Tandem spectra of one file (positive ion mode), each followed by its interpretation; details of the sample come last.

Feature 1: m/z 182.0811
Big peaks [> 25 %]	159.013, 136.076 [C8H10NO+ loss of CH2O2], 165.054 [C9H9O3+ loss of NH3], 123.044 [C7H7O2+ loss of C2H5NO], 113.964
Mid-size peaks [5–25 %]	119.049 [C8H7O+ loss of CH5NO2], 131.974, 147.044 [C9H7O2+ loss of H2O + NH3], 116.966, 130.982, 144.997, 160.013, 137.079, 159.969, 91.055 [C7H7+ loss of C2H5NO3], 156.997, 166.058, 182.080 [precursor]
Interpretation: Ion formula C9H12NO3+; adduct and structure open. A better scan would help confirm this. Estimated probability 0.97. Eluted at 0.4 min.

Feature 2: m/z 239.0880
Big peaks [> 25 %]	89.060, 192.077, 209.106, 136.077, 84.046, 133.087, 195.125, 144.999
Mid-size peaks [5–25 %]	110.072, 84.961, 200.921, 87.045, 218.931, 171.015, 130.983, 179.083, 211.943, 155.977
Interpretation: By mass alone: 89.060 C4H9O2+. Commonly read as 89.060 (polyethylene glycol unit), though other structures fit. Eluted at 0.4 min.

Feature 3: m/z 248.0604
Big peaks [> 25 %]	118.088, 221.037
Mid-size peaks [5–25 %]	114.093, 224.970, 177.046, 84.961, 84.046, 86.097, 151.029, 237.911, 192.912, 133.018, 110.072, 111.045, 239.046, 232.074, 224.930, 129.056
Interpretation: By mass alone: 111.045 C6H7O2+, 86.097 C5H12N+. Eluted at 0.5 min.

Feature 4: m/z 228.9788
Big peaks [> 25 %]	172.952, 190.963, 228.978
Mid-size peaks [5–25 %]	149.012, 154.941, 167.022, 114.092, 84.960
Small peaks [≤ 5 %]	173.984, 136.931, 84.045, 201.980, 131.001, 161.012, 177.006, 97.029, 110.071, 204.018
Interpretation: Reads as inorganic or metal-containing ion. A better scan would help confirm this. Estimated probability 0.78. Eluted at 0.4 min.

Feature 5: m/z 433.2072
Big peaks [> 25 %]	155.070, 433.206 [precursor]
Mid-size peaks [5–25 %]	173.081 [C8H13O4+], 217.107 [C10H17O5+], 111.044 [C6H7O2+], 156.073, 389.180 [C18H29O9+ loss of C2H4O], 129.055 [C6H9O3+], 83.050 [C5H7O+]
Small peaks [≤ 5 %]	127.076 [C7H11O2+], 272.065, 191.039, 261.133, 174.084, 428.990, 390.184, 263.060, 353.091
Interpretation: [M+H]+ of C20H32O10; best candidate, uncertain: 1,4,7,14,17,20-hexaoxacyclohexacosane-8,13,21,26-tetrone, O=C1CCCCC(=O)OCCOCCOC(=O)CCCCC(=O)OCCOCCO1. Likely class: Carboxylic acids and derivatives. Estimated probability 0.66. Eluted at 0.4 min.
Possible structures for C20H32O10 [M+H]+ (probability): 1,4,7,14,17,20-hexaoxacyclohexacosane-8,13,21,26-tetrone, O=C1CCCCC(=O)OCCOCCOC(=O)CCCCC(=O)OCCOCCO1, p=0.66; something else, p=0.34

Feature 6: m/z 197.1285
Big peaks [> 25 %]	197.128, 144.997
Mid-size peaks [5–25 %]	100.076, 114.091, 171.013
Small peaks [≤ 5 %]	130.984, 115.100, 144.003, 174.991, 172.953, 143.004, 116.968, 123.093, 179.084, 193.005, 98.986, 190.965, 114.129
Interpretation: Ion formula C10H17N2O2+; adduct and structure open. A better scan would help confirm this. Eluted at 0.4 min.

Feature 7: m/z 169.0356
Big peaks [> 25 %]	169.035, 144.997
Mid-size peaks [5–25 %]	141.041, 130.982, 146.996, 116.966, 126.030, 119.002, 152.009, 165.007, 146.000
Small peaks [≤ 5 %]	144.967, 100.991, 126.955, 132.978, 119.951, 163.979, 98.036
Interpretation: Ion formula C5H5N4O3+; adduct and structure open. Eluted at 0.4 min.

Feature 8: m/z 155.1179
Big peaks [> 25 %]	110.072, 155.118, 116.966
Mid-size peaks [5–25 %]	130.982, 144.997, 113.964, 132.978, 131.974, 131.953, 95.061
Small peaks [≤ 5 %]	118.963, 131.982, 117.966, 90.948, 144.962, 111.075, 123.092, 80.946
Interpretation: Ion C8H15N2O+, likely [M+H]+ of C8H14N2O; structure open. Eluted at 0.5 min.

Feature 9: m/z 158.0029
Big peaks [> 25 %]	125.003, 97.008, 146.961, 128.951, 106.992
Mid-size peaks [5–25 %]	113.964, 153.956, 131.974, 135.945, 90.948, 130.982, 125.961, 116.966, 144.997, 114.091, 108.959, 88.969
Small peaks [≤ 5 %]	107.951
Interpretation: Reads as inorganic or metal-containing ion. A better scan would help confirm this. Estimated probability 0.78. Eluted at 0.5 min.

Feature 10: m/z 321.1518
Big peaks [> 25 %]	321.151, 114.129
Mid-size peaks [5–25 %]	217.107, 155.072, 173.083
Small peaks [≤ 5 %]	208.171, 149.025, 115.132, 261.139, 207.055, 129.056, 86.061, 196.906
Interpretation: Tentative composition C12H26NaO8+. Another ion of the same compound would help confirm this. Eluted at 0.6 min.

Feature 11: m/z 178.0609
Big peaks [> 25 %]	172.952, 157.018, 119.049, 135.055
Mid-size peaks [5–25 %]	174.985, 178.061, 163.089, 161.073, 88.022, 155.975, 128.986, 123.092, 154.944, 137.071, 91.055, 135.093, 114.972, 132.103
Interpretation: Ion C8H8N3O2+, likely [M+H]+ of C8H7N3O2; structure open. Some main peaks are unassigned, so the spectrum may be mixed. Eluted at 0.5 min.

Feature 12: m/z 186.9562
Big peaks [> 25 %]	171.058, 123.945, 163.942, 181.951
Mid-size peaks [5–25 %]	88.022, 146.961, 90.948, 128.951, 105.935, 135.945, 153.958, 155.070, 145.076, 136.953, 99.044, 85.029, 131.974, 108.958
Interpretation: Reads as inorganic or metal-containing ion. Estimated probability 0.80. Eluted at 0.6 min.

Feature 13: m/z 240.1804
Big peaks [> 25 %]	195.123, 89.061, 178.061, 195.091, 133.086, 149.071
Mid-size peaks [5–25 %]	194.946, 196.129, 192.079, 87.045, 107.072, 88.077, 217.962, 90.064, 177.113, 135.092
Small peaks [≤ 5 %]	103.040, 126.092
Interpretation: Ion C10H26NO5+, likely [M+NH4]+ of C10H22O5; structure open. Eluted at 0.6 min.

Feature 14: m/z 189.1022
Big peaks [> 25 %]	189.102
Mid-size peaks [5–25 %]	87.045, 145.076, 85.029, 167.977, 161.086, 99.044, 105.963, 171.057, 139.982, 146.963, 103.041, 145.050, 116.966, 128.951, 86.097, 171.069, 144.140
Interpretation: Ion C11H13N2O+, likely [M+H]+ of C11H12N2O; structure open. Eluted at 0.6 min.

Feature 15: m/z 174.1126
Big peaks [> 25 %]	174.112 [precursor], 114.092 [C6H12NO+ loss of C2H4O2]
Mid-size peaks [5–25 %]	116.071 [C5H10NO2+ loss of C3H6O], 100.076 [C5H10NO+ loss of C3H6O2], 84.960, 146.961, 128.951, 158.094, 123.945, 130.099
Small peaks [≤ 5 %]	119.002, 165.009, 115.100, 155.072, 159.076, 111.044 [C6H7O2+ loss of C2H9NO], 129.055 [C6H9O3+ loss of C2H7N], 147.963
Interpretation: Ion C8H16NO3+, likely [M+H]+ of C8H15NO3; structure open. Estimated probability 0.85. Eluted at 0.4 min.

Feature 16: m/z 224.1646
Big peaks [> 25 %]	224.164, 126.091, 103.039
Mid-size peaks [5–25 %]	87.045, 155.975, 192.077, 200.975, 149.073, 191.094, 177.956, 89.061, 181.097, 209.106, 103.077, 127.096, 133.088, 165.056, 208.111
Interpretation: Tentative composition C13H22NO2+. Eluted at 0.6 min.

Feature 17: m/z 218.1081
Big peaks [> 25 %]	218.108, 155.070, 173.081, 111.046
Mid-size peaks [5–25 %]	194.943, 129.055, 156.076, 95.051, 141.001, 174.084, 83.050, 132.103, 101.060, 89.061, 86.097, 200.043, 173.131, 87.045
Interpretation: Tentative composition C9H14N4NaO+. The selected precursor is its M+1 isotope peak. Eluted at 0.6 min.

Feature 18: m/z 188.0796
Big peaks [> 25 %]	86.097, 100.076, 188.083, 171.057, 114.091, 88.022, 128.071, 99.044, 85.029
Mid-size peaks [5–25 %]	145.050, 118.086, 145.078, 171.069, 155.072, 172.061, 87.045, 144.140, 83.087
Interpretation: Tentative composition C8H11N3NaO+. Another ion of the same compound would help confirm this. Some main peaks are unassigned, so the spectrum may be mixed. Eluted at 0.5 min.

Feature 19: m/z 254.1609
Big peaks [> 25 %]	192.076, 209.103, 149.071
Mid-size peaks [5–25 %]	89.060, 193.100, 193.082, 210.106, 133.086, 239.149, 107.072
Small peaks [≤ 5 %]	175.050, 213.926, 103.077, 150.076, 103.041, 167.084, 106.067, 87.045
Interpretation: Tentative composition C10H24NO6+. This spectrum alone may not be enough to confirm it. Some main peaks are unassigned, so the spectrum may be mixed. Eluted at 0.6 min.

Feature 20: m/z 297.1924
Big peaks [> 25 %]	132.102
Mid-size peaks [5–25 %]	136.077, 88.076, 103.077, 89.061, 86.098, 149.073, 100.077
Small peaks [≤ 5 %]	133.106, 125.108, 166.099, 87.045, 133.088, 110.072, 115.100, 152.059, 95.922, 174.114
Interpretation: Ion formula C13H29O7+; adduct and structure open. A better scan would help confirm this. Some main peaks are unassigned, so the spectrum may be mixed. Eluted at 0.4 min.

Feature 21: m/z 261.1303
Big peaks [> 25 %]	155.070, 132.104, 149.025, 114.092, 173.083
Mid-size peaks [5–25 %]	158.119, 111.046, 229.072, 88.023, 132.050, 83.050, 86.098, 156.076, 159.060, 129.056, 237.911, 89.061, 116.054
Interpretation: By mass alone: 89.061 C4H9O2+. Eluted at 0.6 min.

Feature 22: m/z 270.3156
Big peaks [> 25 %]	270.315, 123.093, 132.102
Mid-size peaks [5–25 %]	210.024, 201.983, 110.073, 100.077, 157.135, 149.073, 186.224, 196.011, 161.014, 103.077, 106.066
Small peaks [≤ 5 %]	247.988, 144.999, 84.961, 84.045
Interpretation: Tentative composition C18H40N+. A better scan would help confirm this. Some main peaks are unassigned, so the spectrum may be mixed. Eluted at 0.4 min.

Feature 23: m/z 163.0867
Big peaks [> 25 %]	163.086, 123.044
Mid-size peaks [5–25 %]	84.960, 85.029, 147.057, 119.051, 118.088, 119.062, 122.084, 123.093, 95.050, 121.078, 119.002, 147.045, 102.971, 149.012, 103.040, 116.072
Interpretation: Ion formula C9H11N2O+; adduct and structure open. A better scan would help confirm this. Eluted at 0.4 min.

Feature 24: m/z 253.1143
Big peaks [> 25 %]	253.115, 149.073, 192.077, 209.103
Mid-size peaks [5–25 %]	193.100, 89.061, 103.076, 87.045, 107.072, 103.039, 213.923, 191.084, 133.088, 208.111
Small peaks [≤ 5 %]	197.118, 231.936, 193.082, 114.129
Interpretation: By mass alone: 103.076 C5H11O2+, 103.039 C4H7O3+. Eluted at 0.6 min.

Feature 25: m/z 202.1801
Big peaks [> 25 %]	202.180 [precursor], 102.092 [C5H12NO+]
Mid-size peaks [5–25 %]	114.092 [C6H12NO+ loss of C5H12O], 86.098
Small peaks [≤ 5 %]	85.029 [C4H5O2+], 84.045 [C4H6NO+], 116.072, 84.082, 103.096, 110.073, 125.963, 185.073, 100.077, 123.118, 148.979, 171.065, 146.963, 84.961
Interpretation: Ion C11H24NO2+, likely [M+H]+ of C11H23NO2; structure open. A better scan would help confirm this. Estimated probability 0.79. Eluted at 0.4 min.
Possible structures for C11H23NO2 [M+H]+ (probability): 4-Hydroxy-1-(2-hydroxyethyl)-2,2,6,6-tetramethylpiperidine, CC1(C)CC(O)CC(C)(C)N1CCO, p=0.19; something else, p=0.81

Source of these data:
Sample origin: Homo sapiens
Mass spectrometer: Q Exactive
Study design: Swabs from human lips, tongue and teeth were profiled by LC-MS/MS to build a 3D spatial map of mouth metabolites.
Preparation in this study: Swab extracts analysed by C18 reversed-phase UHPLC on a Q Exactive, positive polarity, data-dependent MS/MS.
Material: mouth swab
Method: C18 RP-UHPLC, Q Exactive, positive mode
Title: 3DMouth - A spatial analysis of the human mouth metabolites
Tags: Human, Swab, Mouth, Teeth
Accession: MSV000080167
